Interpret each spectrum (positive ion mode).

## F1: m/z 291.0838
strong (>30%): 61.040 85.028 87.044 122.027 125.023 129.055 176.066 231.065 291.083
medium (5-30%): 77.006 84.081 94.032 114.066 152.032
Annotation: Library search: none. No confident formula. Low-mass fragments fit 129.055 C6H9O3+, 125.023 C6H5O3+, 114.066 C4H8N3O+, 87.044 C4H7O2+, 85.028 C4H5O2+, 84.081 C5H10N+. Often a marker: 84.081 (lysine or pipecolate immonium); isomers are possible. Retention time: 43 s.

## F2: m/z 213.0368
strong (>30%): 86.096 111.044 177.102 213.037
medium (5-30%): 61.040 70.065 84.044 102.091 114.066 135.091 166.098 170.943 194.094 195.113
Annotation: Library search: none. No confident formula. Low-mass fragments fit 111.044 C6H7O2+. Retention time: 44 s.

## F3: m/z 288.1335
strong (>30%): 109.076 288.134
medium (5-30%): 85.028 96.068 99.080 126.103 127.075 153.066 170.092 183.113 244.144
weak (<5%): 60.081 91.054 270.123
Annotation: Tentative composition C15H18N3O3+. This scan alone may not settle the call. Retention time: 44 s.
Annotated peaks: 288.134: precursor; 270.123: C15H16N3O2+ (loss of H2O); 244.144: C14H18N3O+ (loss of CO2); 183.113: C9H15N2O2+; 170.092: C7H12N3O2+; 153.066: C7H9N2O2+; 127.075: C7H11O2+; 126.103: C6H12N3+; 109.076: C6H9N2+; 99.080: C6H11O+; 91.054: C7H7+; 85.028: C4H5O2+; 60.081: C3H10N+

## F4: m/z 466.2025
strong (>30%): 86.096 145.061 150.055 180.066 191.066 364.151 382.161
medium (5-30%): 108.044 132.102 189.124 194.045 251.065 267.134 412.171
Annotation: C18H32N3O11+; most likely C18H31N3O11 as [M+H]+. No structure assigned. Retention time: 44 s.
Annotated peaks: 412.171: C18H26N3O8+ (loss of 3 H2O); 382.161: C17H24N3O7+ (loss of CH8O4); 364.151: C17H22N3O6+; 267.134: C13H19N2O4+; 194.045: C9H8NO4+; 191.066: C6H11N2O5+; 189.124: C8H17N2O3+; 180.066: C9H10NO3+; 150.055: C8H8NO2+; 145.061: C5H9N2O3+; 132.102: C6H14NO2+; 108.044: C6H6NO+; 86.096: C5H12N+

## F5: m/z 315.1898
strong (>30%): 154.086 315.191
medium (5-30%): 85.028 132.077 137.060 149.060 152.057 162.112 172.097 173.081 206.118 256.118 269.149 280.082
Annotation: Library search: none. No confident formula. Low-mass fragments fit 173.081 C8H13O4+, 172.097 C8H14NO3+, 162.112 C7H16NO3+, 154.086 C8H12NO2+, 85.028 C4H5O2+. Retention time: 44 s.

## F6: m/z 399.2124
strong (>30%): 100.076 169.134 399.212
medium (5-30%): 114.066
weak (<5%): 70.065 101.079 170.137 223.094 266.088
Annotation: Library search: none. No confident formula. Low-mass fragments fit 169.134 C9H17N2O+, 114.066 C4H8N3O+, 100.076 C5H10NO+. Retention time: 45 s.

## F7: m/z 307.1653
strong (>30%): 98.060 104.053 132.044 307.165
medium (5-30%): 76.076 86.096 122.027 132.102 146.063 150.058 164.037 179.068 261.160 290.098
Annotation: Tentative composition C16H23N2O4+. This scan alone may not settle the call. Retention time: 45 s.
Annotated peaks: 307.165: precursor; 261.160: C15H21N2O2+ (loss of CH2O2); 132.102: C6H14NO2+; 132.044: C8H6NO+; 98.060: C5H8NO+; 86.096: C5H12N+; 76.076: C3H10NO+

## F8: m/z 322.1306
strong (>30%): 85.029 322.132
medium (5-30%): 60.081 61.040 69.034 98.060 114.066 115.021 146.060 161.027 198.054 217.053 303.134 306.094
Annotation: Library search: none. No confident formula. Low-mass fragments fit 114.066 C4H8N3O+, 98.060 C5H8NO+, 85.029 C4H5O2+, 69.034 C4H5O+, 60.081 C3H10N+. Often a marker: 85.029 (the acylcarnitine marker); isomers are possible. Retention time: 46 s.

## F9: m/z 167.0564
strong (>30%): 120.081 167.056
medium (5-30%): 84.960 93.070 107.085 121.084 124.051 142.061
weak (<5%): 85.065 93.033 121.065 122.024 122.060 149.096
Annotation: C6H7N4O2+; most likely C6H6N4O2 as [M+H]+. No structure assigned. Retention time: 47 s.

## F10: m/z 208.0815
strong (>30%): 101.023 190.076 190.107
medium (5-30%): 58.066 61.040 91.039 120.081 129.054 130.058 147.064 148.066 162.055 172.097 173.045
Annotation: Ion formula C7H14NO6+; adduct and structure open. Retention time: 47 s.

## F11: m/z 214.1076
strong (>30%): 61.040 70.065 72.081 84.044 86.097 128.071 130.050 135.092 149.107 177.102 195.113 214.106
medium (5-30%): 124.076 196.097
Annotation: C10H16NO4+; most likely C10H15NO4 as [M+H]+. No structure assigned. Retention time: 47 s.
Annotated peaks: 214.106: precursor; 196.097: C10H14NO3+ (loss of H2O); 130.050: C5H8NO3+ (loss of C5H8O); 128.071: C6H10NO2+ (loss of C4H6O2); 124.076: C7H10NO+ (loss of C3H6O3); 86.097: C5H12N+; 84.044: C4H6NO+; 72.081: C4H10N+; 70.065: C4H8N+

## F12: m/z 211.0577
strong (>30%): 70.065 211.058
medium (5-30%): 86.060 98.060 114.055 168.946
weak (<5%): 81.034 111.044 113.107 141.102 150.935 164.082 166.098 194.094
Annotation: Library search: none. No confident formula. Low-mass fragments fit 111.044 C6H7O2+, 81.034 C5H5O+. Retention time: 48 s.

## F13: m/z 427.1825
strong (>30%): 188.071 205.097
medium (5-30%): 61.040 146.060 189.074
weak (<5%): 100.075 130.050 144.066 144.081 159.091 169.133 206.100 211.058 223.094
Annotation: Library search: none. Formula candidates: C18H27N4O8+ 0.12. Retention time: 52 s.

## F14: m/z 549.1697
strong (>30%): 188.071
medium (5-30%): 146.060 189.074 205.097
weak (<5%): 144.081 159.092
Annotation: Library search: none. No confident formula. Retention time: 52 s.

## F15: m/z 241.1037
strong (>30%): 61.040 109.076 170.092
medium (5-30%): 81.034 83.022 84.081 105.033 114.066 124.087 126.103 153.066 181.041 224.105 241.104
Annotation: Tentative composition C7H17N2O7+. Another ion of the same compound would help confirm this. Retention time: 54 s.
Annotated peaks: 241.104: precursor; 109.076: C6H9N2+; 84.081: C5H10N+; 81.034: C5H5O+

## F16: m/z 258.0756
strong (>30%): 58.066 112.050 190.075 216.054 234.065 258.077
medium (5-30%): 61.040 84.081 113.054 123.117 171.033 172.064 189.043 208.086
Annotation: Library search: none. No confident formula. Low-mass fragments fit 112.050 C4H6N3O+, 84.081 C5H10N+, 58.066 C3H8N+. Often a marker: 84.081 (lysine or pipecolate immonium); isomers are possible. Retention time: 54 s.

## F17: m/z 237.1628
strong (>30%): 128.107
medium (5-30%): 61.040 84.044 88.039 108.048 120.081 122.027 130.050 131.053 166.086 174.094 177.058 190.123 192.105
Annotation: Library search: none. Formula candidates: C10H25N2O2S+ 0.14. Neutral losses: C2H7N to 192.105. Retention time: 55 s.

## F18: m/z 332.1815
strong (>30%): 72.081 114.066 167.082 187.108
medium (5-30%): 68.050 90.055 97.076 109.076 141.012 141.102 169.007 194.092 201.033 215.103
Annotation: Tentatively Asp-Val-Val, CC(C)C(NC(=O)C(NC(=O)C(N)CC(=O)O)C(C)C)C(=O)O or a related isomer (C14H25N3O6, [M+H]+). Retention time: 56 s.
Annotated peaks: 215.103: C9H15N2O4+; 187.108: C8H15N2O3+; 167.082: C8H11N2O2+; 141.102: C7H13N2O+; 114.066: C4H8N3O+; 109.076: C6H9N2+; 97.076: C5H9N2+; 90.055: C3H8NO2+; 72.081: C4H10N+; 68.050: C4H6N+
Chance of each structure for C14H25N3O6 [M+H]+: Asp-Val-Val, CC(C)C(NC(=O)C(NC(=O)C(N)CC(=O)O)C(C)C)C(=O)O, p=0.15; Val-Asp-Val, CC(C)C(N)C(=O)NC(CC(=O)O)C(=O)NC(C(=O)O)C(C)C, p=0.03; not listed, p=0.82

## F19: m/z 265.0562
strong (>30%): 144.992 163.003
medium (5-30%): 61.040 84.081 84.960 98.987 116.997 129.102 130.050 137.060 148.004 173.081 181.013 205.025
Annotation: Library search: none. No confident formula. Low-mass fragments fit 130.050 C5H8NO3+, 129.102 C6H13N2O+. Retention time: 56 s.

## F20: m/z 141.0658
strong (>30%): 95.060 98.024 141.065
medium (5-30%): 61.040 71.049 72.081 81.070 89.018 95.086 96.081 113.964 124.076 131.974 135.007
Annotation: C6H9N2O2+; most likely C6H8N2O2 as [M+H]+. No structure assigned. Retention time: 56 s.

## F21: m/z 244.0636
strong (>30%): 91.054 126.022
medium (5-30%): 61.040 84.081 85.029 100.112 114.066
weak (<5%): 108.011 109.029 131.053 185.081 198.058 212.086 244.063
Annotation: [M+H]+ of C10H13NO4S; best candidate, uncertain: phenylacetyltaurine, O=C(Cc1ccccc1)NCCS(=O)(=O)O. Retention time: 56 s.
Annotated peaks: 244.063: precursor; 185.081: C9H13O4+ (loss of CHNS); 131.053: C6H11OS+; 126.022: C2H8NO3S+; 109.029: C6H5O2+; 91.054: C7H7+; 85.029: C4H5O2+; 84.081: C5H10N+
Chance of each structure for C10H13NO4S [M+H]+: phenylacetyltaurine, O=C(Cc1ccccc1)NCCS(=O)(=O)O, p=0.57; not listed, p=0.43

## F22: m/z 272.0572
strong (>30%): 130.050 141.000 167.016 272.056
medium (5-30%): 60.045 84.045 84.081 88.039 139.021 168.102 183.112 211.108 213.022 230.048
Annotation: Tentative composition C9H15NNaO5S+. This scan alone may not settle the call. Retention time: 58 s.
Annotated peaks: 272.056: precursor; 230.048: C9H12NO4S+ (loss of H3NaO); 213.022: C9H9O4S+ (loss of H6NNaO); 168.102: C9H14NO2+; 167.016: C8H7O2S+; 141.000: C6H5O2S+; 139.021: C7H7OS+; 130.050: C5H8NO3+; 88.039: C3H6NO2+; 84.081: C5H10N+; 84.045: C4H6NO+; 60.045: C2H6NO+

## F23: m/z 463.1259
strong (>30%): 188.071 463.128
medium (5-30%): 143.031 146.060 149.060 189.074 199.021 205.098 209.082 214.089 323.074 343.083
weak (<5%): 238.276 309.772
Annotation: [M+Na]+ of C18H24N4O7S; best candidate, uncertain: Cc1cc(C)nc(NS(=O)(=O)c2ccc(NC3OC(CO)C(O)C(O)C3O)cc2)n1. Another ion of the same compound would help confirm this. Retention time: 59 s.
Annotated peaks: 463.128: precursor; 188.071: C11H10NO2+; 149.060: C9H9O2+; 146.060: C9H8NO+; 143.031: C4H8NaO4+

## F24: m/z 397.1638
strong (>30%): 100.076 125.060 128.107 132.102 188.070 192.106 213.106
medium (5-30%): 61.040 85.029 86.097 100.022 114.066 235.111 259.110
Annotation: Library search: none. Formula candidates: C15H29N2O8S+ 0.16. Neutral losses: C6H10O5 to 235.111. Low-mass fragments fit 132.102 C6H14NO2+, 128.107 C7H14NO+, 125.060 C7H9O2+, 114.066 C4H8N3O+, 100.076 C5H10NO+, 86.097 C5H12N+, 85.029 C4H5O2+. Often a marker: 86.097 (leucine or isoleucine immonium); isomers are possible. Retention time: 59 s.

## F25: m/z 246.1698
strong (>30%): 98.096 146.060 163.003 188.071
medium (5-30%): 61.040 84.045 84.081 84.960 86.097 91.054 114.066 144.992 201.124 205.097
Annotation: Tentative composition C12H24NO4+. Some main peaks are unassigned, so the spectrum may be mixed. Retention time: 60 s.

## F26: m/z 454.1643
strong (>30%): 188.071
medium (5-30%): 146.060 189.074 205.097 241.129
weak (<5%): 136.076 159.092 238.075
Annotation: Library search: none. Formula candidates: C20H28N3O7S+ 0.34. Retention time: 60 s.

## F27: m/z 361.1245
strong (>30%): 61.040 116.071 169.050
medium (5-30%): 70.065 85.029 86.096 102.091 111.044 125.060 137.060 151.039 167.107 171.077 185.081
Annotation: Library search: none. Formula candidates: C14H21N2O9+ 0.48; C15H25N2O4S2+ 0.21. Low-mass fragments fit 171.077 C7H11N2O3+, 169.050 C8H9O4+, 167.107 C10H15O2+, 125.060 C7H9O2+, 116.071 C5H10NO2+, 111.044 C6H7O2+, 102.091 C5H12NO+, 86.096 C5H12N+, 85.029 C4H5O2+, 70.065 C4H8N+. Retention time: 61 s.

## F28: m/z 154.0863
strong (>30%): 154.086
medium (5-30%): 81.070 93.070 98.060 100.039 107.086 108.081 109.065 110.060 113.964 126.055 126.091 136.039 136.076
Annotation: Tentative composition C8H12NO2+. Retention time: 61 s.
Annotated peaks: 154.086: precursor; 136.076: C8H10NO+ (loss of H2O); 126.091: C7H12NO+ (loss of CO); 126.055: C6H8NO2+ (loss of C2H4); 110.060: C6H8NO+ (loss of C2H4O); 109.065: C7H9O+ (loss of CH3NO); 108.081: C7H10N+ (loss of CH2O2); 100.039: C4H6NO2+ (loss of C4H6); 98.060: C5H8NO+ (loss of C3H4O); 93.070: C7H9+ (loss of CH3NO2); 81.070: C6H9+ (loss of C2H3NO2)

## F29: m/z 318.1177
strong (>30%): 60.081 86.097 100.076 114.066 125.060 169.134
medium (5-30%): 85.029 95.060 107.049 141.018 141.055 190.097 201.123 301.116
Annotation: Tentative composition C13H20NO8+. This scan alone may not settle the call. Retention time: 61 s.
Annotated peaks: 141.055: C7H9O3+; 141.018: C6H5O4+; 125.060: C7H9O2+; 107.049: C7H7O+; 85.029: C4H5O2+

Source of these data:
Organism or sample type: Homo sapiens
Acquired on: Q Exactive
Method: C18 RP-UHPLC, positive mode, Q Exactive
Material: urine
Dataset: IIN - Seed Urine Data
